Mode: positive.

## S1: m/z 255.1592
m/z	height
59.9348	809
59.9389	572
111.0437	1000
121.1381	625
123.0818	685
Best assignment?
Ion formula probably C14H23O4+. This scan alone may not settle the call. Much of the strong signal is not assigned to this ion. The spectrum may be mixed. Eluted at 12.8 min. CE 30.

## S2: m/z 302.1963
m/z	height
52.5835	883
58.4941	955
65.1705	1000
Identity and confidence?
Ion formula probably C15H28NO5+. This scan alone may not settle the call. Much of the strong signal is not assigned to this ion. Eluted at 12.8 min. CE 30.

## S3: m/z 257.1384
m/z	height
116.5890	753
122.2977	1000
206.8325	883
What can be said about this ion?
Ion formula probably C13H21O5+. Another ion of the same compound would help confirm this. The spectrum may be mixed. Eluted at 12.8 min. CE 30.

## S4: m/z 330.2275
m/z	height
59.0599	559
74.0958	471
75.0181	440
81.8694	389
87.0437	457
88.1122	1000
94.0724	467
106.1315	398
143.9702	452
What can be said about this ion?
Ion formula probably C17H32NO5+. Much of the strong signal is not assigned to this ion. The spectrum may be mixed. Eluted at 12.9 min. CE 30.

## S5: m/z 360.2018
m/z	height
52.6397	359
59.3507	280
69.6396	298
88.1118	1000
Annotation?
Ion formula probably C17H30NO7+. Another ion of the same compound would help confirm this. The spectrum may be mixed. Eluted at 12.9 min. CE 30.
Peak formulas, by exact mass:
- 88.1118 C5H14N+

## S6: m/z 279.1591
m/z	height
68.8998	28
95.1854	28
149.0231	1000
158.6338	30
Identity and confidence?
C16H23O4+; most likely C16H22O4 as [M+H]+. No structure assigned. Likely class: Benzene and substituted derivatives. This scan alone may not settle the call. Eluted at 12.9 min. CE 30.
Ranked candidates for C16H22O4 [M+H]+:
- Dibutyl phthalate, CCCCOC(=O)c1ccccc1C(=O)OCCCC 0.29
- Diisobutyl phthalate, CC(C)COC(=O)c1ccccc1C(=O)OCC(C)C 0.13
- not listed 0.58
Peak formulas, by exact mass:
- 149.0231 C8H5O3+

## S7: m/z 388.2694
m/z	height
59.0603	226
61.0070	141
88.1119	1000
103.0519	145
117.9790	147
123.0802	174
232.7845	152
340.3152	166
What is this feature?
Ion formula probably C20H38NO6+. Another ion of the same compound would help confirm this. The spectrum may be mixed. Eluted at 12.8 min. CE 30.
Peak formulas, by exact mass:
- 123.0802 C8H11O+
- 88.1119 C5H14N+

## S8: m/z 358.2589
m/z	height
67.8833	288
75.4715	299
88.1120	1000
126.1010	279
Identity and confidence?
Ion formula probably C19H36NO5+. This scan alone may not settle the call. The spectrum may be mixed. Eluted at 12.8 min. CE 30.
Peak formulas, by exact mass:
- 88.1120 C5H14N+

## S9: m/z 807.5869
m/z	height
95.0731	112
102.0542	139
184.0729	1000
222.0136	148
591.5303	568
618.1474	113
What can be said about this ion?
A weak lead: PC 34:2;O2, C42H80NO10P, [M+NH4]+. This scan alone may not settle the call. Eluted at 12.9 min. CE 30.
Peak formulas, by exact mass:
- 591.5303 C33H71N2O6+
- 184.0729 C5H15NO4P+
- 102.0542 C4H8NO2+

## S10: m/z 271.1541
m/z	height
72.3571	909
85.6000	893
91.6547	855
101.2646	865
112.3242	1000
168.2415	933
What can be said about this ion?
Ion formula probably C14H23O5+. Another ion of the same compound would help confirm this. Much of the strong signal is not assigned to this ion. The spectrum may be mixed. Eluted at 12.8 min. CE 30.

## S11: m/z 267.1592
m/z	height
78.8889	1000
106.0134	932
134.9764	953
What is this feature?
Composition C15H23O4+; not identified further. This scan alone may not settle the call. Much of the strong signal is not assigned to this ion. Eluted at 12.8 min. CE 30.

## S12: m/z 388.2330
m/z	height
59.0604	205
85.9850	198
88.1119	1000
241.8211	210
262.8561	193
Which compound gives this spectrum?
Fragments with one fitting formula: 88.1119 C5H14N+, 59.0604 C2H7N2+. No formula scored well. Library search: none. The spectrum may be mixed. Eluted at 12.9 min. CE 30.

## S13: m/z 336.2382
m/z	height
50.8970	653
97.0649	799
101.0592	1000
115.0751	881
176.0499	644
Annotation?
Ion formula probably C16H34NO6+. The spectrum may be mixed. Eluted at 12.8 min. CE 30.
Peak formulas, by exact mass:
- 115.0751 C6H11O2+
- 101.0592 C5H9O2+
- 97.0649 C6H9O+

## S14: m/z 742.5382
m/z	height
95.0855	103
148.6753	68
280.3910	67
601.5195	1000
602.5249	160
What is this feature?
Composition C41H77NO8P+; not identified further. Likely class: Glycerophospholipids. Eluted at 12.8 min. CE 30.
Peak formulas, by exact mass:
- 601.5195 C39H69O4+
- 95.0855 C7H11+

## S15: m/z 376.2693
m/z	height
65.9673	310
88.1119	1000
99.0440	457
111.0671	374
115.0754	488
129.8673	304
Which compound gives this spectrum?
Ion formula probably C19H38NO6+. The spectrum may be mixed. Eluted at 12.8 min. CE 30.
Peak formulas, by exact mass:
- 115.0754 C6H11O2+
- 99.0440 C5H7O2+
- 88.1119 C5H14N+

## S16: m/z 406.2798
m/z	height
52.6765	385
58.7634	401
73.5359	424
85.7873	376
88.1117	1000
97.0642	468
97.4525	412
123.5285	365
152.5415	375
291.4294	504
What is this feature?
Ion formula probably C20H40NO7+. This scan alone may not settle the call. Much of the strong signal is not assigned to this ion. The spectrum may be mixed. Eluted at 12.9 min. CE 30.

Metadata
Sample origin: Caenorhabditis elegans
Acquired on: Thermo Orbitrap ID-X Tribrid
Material: whole worms (day 1 adults)
Medium: NGM plates with OP50, 51 mM NaCl
Genotype: osm-8(dr170) mutant
Time: day 1 adult
Method: positive mode lipidomics, C18
This injection: sample source: C.Elegans tissue
Data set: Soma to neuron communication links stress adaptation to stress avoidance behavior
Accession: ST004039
